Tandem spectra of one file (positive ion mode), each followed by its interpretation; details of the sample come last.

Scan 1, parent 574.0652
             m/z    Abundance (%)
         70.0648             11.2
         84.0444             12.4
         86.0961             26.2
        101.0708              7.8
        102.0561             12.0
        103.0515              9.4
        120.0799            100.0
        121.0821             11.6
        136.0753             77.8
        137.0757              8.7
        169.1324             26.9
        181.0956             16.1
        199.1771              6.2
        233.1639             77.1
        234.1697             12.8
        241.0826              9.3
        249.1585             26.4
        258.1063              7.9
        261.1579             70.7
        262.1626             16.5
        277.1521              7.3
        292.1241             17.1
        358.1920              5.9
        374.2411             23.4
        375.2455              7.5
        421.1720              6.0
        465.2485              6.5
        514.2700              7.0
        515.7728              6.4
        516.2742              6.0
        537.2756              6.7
Small ions: 136.0753 C8H10NO+, 86.0961 C5H12N+, 84.0444 C4H6NO+. Observed at 4.8 min.

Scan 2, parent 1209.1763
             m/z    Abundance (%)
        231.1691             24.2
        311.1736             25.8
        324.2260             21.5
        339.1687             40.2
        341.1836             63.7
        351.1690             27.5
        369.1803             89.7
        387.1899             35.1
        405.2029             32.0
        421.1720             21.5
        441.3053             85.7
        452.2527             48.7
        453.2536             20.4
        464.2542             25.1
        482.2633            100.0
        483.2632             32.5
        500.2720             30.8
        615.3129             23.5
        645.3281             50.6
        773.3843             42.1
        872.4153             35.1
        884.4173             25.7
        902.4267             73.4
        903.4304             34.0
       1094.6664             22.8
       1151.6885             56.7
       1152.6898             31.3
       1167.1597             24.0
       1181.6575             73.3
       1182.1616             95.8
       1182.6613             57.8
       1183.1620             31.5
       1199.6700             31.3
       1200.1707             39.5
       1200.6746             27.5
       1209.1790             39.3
Mass differences fit HCN to 1182.1616, C2H2O to 1167.1597. Observed at 4.8 min.

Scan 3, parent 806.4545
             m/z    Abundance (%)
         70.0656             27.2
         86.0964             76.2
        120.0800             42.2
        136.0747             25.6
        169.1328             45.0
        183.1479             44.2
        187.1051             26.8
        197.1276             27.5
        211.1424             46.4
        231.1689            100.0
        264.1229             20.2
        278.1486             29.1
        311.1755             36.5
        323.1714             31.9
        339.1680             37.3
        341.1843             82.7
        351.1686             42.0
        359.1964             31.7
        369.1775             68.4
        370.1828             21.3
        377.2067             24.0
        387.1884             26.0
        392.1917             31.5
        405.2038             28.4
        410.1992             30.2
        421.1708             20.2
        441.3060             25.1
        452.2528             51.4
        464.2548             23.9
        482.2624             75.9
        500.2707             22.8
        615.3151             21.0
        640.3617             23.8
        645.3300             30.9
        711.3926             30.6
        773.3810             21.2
Small ions: 86.0964 C5H12N+, 70.0656 C4H8N+. Observed at 4.7 min.

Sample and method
Organism or sample type: Mus musculus
Mass spectrometer: impact
Sample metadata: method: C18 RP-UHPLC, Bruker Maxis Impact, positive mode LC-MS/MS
